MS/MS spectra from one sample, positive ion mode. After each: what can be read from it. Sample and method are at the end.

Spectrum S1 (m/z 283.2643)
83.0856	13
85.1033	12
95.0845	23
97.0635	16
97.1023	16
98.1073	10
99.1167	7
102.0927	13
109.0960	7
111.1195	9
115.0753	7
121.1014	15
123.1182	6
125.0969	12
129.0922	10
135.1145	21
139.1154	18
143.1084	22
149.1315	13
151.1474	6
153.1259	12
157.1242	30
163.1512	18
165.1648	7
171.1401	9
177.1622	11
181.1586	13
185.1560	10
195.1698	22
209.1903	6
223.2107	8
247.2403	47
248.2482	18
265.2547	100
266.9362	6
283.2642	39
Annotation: The ion is C18H35O2+. RT = 611 s

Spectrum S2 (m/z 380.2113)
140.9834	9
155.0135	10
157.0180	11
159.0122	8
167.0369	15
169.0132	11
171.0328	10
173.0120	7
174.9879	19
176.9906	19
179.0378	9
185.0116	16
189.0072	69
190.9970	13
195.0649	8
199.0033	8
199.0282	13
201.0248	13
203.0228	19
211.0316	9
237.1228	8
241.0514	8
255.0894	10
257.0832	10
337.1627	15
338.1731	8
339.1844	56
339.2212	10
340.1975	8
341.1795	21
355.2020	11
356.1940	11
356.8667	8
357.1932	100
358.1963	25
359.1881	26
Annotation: Reads as metal adduct ion. (p = 0.67). RT = 613 s

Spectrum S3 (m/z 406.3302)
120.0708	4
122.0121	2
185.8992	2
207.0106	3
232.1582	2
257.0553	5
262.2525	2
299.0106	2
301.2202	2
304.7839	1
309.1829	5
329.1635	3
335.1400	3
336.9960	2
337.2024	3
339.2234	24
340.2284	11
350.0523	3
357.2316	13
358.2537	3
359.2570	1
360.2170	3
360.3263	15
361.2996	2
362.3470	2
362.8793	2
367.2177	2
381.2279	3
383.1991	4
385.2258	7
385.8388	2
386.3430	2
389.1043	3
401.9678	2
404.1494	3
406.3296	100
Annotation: Best ion formula, uncertain: C25H44NO3+. RT = 613 s

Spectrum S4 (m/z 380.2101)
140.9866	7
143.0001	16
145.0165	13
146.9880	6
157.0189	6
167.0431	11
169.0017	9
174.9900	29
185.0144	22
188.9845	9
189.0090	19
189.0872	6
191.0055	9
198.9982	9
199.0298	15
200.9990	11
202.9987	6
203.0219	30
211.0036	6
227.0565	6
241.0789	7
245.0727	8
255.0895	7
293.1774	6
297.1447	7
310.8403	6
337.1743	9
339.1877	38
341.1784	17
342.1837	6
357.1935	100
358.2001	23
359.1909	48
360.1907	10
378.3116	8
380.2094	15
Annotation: Reads as metal adduct ion. (p = 0.67). RT = 614 s

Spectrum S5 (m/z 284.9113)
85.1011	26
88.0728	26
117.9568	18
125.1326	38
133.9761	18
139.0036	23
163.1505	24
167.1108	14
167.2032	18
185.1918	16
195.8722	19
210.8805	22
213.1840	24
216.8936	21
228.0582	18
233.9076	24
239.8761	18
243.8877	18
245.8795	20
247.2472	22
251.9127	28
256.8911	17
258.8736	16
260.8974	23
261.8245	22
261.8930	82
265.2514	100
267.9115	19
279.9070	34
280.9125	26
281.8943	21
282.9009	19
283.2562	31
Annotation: Unknown. RT = 621 s

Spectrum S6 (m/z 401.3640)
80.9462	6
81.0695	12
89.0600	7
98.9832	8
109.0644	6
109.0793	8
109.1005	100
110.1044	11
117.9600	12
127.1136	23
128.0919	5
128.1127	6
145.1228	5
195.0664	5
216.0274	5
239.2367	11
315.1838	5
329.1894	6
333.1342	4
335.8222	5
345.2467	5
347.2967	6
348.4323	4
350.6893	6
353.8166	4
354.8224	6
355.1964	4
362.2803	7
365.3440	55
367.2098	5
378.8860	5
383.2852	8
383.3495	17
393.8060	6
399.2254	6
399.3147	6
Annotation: Best ion formula, uncertain: C24H49O4+. (p = 0.57). RT = 625 s.
Annotated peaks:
m/z 81.0695 C6H9+
m/z 109.0644 C7H9O+
m/z 109.1005 C8H13+
m/z 145.1228 C8H17O2+
m/z 239.2367 C16H31O+
m/z 383.3495 C24H47O3+ (loss of H2O)

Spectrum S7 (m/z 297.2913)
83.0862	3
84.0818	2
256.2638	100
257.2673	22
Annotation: Best ion formula, uncertain: C18H37N2O+. This scan alone may not settle the call. (p = 0.69). RT = 631 s.
Annotated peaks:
m/z 256.2638 C16H34NO+ (loss of C2H3N)

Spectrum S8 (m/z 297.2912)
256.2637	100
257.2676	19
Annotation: Best ion formula, uncertain: C18H37N2O+. This scan alone may not settle the call. (p = 0.69). RT = 631 s.
Annotated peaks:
m/z 256.2637 C16H34NO+ (loss of C2H3N)

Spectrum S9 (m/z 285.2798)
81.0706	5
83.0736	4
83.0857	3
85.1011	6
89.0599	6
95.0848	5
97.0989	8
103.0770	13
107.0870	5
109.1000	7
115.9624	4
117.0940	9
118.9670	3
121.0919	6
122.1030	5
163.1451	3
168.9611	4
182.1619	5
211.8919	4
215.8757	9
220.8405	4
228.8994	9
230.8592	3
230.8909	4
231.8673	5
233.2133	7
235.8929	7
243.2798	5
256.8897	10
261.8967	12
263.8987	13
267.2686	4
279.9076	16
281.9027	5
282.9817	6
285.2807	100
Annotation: Best ion formula, uncertain: C18H37O2+. RT = 658 s

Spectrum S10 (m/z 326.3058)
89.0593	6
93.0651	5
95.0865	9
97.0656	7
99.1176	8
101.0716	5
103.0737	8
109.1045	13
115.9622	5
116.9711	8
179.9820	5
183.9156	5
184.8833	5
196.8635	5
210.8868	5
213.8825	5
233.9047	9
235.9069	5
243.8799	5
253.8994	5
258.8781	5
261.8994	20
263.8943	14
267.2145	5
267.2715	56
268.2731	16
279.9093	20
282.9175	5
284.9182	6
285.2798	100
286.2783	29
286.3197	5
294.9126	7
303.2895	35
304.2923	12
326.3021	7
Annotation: The ion is C20H40NO2+. Much of the strong signal is not assigned to this ion. RT = 659 s

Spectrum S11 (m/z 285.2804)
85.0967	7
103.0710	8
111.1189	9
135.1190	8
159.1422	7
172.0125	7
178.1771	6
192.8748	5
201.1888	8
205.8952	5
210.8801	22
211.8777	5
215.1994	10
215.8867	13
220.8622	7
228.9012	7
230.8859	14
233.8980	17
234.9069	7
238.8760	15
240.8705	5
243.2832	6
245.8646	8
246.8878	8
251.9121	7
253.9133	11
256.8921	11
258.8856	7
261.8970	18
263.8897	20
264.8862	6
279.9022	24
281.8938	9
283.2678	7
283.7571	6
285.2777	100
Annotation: The ion is C18H37O2+. This scan alone may not settle the call. Much of the strong signal is not assigned to this ion. RT = 660 s

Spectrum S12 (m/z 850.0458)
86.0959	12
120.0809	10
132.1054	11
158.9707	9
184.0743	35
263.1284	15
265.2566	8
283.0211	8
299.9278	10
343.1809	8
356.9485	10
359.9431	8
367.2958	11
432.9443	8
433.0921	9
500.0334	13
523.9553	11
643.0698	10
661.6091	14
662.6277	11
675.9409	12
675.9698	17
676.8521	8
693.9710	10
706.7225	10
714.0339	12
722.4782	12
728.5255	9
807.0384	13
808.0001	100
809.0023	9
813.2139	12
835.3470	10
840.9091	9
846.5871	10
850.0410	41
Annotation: Precursor loses C3H6 to 808.0001, HNCO to 807.0384. RT = 667 s

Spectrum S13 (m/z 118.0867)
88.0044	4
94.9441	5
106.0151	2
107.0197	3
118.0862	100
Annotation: Best ion formula, uncertain: C5H12NO2+. RT = 670 s

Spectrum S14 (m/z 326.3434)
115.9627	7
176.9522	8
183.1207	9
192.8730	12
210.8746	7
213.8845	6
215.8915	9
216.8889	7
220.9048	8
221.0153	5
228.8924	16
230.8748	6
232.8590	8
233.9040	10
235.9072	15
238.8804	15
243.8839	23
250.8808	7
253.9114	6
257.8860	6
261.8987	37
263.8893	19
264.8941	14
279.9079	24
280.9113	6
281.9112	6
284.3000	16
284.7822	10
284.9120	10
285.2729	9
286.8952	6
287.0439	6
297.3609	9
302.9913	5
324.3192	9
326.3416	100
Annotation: Best ion formula, uncertain: C21H44NO+. This scan alone may not settle the call. Much of the strong signal is not assigned to this ion. RT = 673 s

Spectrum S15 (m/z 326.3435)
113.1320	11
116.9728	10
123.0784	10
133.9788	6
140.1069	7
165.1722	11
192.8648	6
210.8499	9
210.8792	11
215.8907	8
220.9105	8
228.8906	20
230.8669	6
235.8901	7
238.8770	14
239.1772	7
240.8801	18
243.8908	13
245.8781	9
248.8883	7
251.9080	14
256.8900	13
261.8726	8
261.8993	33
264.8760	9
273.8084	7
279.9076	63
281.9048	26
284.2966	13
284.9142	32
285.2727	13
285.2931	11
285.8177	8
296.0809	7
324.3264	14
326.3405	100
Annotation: Best ion formula, uncertain: C21H44NO+. This scan alone may not settle the call. Much of the strong signal is not assigned to this ion. RT = 674 s

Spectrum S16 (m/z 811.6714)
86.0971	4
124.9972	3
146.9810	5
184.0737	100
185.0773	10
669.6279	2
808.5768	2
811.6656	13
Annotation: A weak lead: SM 42:3;O2, C47H91N2O6P, [M+H]+. (p = 0.56). RT = 675 s.
Annotated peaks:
m/z 184.0737 C5H15NO4P+
m/z 811.6656 C47H92N2O6P+ precursor

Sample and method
Sample origin: Mus musculus
Instrument: maXis
Study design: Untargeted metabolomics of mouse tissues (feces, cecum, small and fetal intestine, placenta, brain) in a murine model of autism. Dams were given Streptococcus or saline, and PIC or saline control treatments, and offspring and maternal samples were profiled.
Sample metadata: material: small intestine
Title: CalTech murine model autism study
